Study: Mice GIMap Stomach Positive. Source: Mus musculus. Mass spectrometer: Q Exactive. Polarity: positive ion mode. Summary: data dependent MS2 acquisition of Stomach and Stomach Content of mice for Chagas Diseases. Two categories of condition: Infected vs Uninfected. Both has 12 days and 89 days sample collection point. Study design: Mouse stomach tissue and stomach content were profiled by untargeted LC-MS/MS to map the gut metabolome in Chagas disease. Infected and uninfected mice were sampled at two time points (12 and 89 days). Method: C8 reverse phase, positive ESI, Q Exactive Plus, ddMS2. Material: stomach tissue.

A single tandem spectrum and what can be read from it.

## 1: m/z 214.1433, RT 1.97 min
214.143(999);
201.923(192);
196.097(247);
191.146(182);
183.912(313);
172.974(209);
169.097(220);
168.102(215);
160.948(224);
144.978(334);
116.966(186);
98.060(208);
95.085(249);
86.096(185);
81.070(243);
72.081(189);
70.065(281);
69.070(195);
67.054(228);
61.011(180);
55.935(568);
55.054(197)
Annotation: Best ion formula, uncertain: C11H20NO3+.
